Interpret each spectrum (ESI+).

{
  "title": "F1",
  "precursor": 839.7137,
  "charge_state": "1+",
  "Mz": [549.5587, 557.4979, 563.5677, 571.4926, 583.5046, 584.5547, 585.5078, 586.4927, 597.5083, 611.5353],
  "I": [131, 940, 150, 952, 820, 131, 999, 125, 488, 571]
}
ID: Ion formula probably C52H96NaO6+. This ion alone may not settle the call. RT = 1656 s

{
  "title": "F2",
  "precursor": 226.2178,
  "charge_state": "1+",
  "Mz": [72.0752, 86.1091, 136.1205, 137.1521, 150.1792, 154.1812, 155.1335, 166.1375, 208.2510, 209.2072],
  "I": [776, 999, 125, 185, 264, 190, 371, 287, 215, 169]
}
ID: Ion formula probably C14H28NO+. Much of the strong signal is not assigned to this ion. RT = 1687 s

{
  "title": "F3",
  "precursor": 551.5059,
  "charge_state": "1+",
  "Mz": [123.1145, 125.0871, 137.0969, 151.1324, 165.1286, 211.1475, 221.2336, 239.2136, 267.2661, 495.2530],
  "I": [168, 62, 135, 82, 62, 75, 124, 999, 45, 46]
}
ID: Composition C35H67O4+; not identified further. This scan alone may not settle the call. Much of the strong signal is not assigned to this ion. RT = 1698 s

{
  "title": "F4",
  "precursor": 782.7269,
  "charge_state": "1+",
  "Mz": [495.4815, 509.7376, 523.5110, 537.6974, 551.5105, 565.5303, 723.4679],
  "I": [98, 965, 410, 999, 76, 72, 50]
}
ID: Ion formula probably C48H96NO6+. RT = 1655 s

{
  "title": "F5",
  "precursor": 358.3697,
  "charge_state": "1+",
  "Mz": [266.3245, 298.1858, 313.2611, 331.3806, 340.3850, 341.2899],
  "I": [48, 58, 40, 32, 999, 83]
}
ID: Ion formula probably C22H48NO2+. RT = 1660 s

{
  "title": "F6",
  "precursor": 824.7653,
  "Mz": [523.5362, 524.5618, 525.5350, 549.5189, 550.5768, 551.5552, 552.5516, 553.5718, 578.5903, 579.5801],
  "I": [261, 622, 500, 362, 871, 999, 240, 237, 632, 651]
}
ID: Ion formula probably C51H100NO6+. The selected precursor is its M+2 isotope peak. RT = 1669 s

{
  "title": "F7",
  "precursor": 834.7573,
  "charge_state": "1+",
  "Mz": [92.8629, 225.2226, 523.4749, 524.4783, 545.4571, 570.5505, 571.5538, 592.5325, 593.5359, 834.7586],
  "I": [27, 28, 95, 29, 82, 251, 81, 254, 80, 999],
  "annotation": ["", "C15H29O+", "C33H63O4+", "", "", "C35H72NO4+", "", "C37H70NO4+", "", "C52H100NO6+ (precursor)"]
}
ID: Ion formula probably C52H100NO6+. This scan alone may not settle the call. RT = 1667 s

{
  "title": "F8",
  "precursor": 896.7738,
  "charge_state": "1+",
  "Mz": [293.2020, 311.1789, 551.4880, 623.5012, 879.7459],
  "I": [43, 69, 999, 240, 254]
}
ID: Composition C57H102NO6+; not identified further. RT = 1654 s

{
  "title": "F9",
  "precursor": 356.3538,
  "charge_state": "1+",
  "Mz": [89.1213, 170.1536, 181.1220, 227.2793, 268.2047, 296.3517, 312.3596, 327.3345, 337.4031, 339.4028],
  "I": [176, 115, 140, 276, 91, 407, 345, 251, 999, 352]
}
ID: Composition C22H46NO2+; not identified further. Much of the strong signal is not assigned to this ion. RT = 1653 s

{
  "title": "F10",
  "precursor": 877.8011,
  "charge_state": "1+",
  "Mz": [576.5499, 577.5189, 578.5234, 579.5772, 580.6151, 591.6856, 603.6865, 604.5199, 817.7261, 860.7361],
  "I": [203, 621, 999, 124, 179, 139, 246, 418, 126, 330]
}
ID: Ion formula probably C54H105N2O6+. This scan alone may not settle the call. RT = 1686 s

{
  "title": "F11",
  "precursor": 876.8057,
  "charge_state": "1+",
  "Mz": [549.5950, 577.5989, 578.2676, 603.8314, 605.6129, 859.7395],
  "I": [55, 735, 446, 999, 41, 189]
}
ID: Ion formula probably C55H106NO6+. Much of the strong signal is not assigned to this ion. RT = 1692 s

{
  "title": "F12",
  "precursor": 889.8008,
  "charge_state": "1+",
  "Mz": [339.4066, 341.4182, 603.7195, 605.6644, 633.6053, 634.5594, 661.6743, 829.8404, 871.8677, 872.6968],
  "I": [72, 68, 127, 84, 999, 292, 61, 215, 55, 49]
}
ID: Ion formula probably C55H105N2O6+. This ion alone may not settle the call. RT = 1673 s

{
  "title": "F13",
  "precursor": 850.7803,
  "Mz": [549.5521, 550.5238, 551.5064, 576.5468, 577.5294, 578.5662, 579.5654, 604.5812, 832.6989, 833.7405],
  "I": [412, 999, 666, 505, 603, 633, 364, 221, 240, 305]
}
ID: Composition C53H102NO6+; not identified further. Likely class: Glycerolipids. The selected precursor is its M+2 isotope peak. RT = 1669 s

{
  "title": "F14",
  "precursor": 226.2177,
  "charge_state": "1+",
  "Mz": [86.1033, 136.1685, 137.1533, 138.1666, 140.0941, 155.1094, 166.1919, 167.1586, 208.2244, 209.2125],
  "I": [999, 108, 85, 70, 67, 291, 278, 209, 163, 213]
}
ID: Ion formula probably C14H28NO+. This scan alone may not settle the call. Much of the strong signal is not assigned to this ion. RT = 1659 s

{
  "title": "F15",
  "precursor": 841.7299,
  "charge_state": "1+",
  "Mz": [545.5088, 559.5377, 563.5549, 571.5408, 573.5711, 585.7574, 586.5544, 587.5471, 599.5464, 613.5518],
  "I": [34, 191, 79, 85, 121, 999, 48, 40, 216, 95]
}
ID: Composition C52H98NaO6+; not identified further. This scan alone may not settle the call. Much of the strong signal is not assigned to this ion. RT = 1683 s

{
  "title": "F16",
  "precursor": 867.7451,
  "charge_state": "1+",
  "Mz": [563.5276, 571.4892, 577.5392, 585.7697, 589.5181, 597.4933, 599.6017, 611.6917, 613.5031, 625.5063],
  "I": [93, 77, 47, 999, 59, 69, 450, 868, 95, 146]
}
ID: Composition C54H100NaO6+; not identified further. This scan alone may not settle the call. RT = 1682 s

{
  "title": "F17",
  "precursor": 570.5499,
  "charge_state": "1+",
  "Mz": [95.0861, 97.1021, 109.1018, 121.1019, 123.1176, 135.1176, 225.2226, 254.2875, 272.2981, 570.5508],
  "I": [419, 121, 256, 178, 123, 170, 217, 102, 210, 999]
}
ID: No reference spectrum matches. Formula candidates: C35H72NO4+ (76% of fragment height). By mass alone: 135.1176 C10H15+, 123.1176 C9H15+, 121.1019 C9H13+, 109.1018 C8H13+, 97.1021 C7H13+, 95.0861 C7H11+. RT = 1669 s

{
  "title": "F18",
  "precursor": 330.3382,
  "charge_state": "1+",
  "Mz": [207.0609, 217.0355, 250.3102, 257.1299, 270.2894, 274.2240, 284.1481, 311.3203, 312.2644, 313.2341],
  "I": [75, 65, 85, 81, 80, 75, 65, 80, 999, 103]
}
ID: Ion formula probably C20H44NO2+. Much of the strong signal is not assigned to this ion. RT = 1681 s

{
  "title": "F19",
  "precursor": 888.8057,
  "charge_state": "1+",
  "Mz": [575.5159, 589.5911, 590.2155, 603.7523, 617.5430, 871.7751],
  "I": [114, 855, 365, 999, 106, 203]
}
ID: Ion formula probably C56H106NO6+. RT = 1681 s

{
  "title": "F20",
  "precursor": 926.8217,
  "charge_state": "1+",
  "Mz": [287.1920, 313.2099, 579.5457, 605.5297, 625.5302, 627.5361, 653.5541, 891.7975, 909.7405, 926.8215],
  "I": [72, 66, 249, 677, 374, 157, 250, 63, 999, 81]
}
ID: Composition C59H108NO6+; not identified further. Much of the strong signal is not assigned to this ion. RT = 1691 s

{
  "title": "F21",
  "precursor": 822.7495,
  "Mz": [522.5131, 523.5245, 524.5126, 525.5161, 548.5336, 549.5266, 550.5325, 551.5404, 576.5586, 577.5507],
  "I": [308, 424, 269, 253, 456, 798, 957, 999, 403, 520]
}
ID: Ion formula probably C51H98NO6+. The selected precursor is its M+2 isotope peak. RT = 1645 s

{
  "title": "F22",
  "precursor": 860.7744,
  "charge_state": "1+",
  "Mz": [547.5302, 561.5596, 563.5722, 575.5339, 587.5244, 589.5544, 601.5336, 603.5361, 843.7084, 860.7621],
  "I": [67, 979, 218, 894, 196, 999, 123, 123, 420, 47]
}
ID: Ion formula probably C54H102NO6+. RT = 1657 s

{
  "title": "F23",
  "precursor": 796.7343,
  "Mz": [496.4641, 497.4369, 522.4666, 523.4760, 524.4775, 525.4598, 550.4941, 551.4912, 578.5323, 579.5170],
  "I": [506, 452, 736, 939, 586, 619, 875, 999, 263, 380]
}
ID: Ion formula probably C49H96NO6+. The selected precursor is its M+2 isotope peak. RT = 1641 s

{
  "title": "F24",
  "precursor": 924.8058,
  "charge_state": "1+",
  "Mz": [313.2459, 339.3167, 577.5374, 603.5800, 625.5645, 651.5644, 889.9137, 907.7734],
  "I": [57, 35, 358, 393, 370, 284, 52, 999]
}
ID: Composition C59H106NO6+; not identified further. This scan alone may not settle the call. RT = 1663 s

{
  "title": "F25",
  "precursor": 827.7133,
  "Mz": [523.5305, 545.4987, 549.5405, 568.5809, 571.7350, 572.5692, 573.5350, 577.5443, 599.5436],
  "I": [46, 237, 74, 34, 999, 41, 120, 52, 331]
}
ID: Composition C51H96NaO6+; not identified further. This scan alone may not settle the call. Much of the strong signal is not assigned to this ion. RT = 1671 s

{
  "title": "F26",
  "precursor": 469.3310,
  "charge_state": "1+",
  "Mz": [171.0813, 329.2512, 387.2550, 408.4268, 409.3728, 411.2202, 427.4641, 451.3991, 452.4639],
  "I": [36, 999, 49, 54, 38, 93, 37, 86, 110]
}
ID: Ion formula probably C28H46NaO4+. This scan alone may not settle the call. Much of the strong signal is not assigned to this ion. RT = 1659 s

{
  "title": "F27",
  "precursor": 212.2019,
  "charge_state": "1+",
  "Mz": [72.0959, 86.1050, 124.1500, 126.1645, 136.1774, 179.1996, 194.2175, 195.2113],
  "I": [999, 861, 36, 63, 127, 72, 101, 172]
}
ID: Ion formula probably C13H26NO+. This scan alone may not settle the call. Much of the strong signal is not assigned to this ion. RT = 1688 s

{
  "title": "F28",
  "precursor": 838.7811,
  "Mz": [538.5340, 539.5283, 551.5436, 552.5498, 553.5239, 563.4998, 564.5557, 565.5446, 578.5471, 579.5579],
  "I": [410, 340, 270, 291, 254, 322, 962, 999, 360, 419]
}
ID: Ion formula probably C52H102NO6+. The selected precursor is its M+2 isotope peak. RT = 1684 s

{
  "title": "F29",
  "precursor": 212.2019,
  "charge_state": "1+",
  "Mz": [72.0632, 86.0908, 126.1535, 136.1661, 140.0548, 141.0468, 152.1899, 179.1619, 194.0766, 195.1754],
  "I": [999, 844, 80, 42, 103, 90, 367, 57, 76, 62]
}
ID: Ion formula probably C13H26NO+. Much of the strong signal is not assigned to this ion. RT = 1654 s

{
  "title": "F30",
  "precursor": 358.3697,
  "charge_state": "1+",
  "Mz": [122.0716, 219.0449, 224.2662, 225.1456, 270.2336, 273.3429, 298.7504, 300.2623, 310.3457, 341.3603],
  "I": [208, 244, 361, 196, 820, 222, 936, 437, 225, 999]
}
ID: Ion formula probably C22H48NO2+. RT = 1686 s

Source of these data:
Species: Homo sapiens
Mass spectrometer: LTQ Orbitrap Velos
Time: 48 h
Material: cells
Strain: HEK293T
Project: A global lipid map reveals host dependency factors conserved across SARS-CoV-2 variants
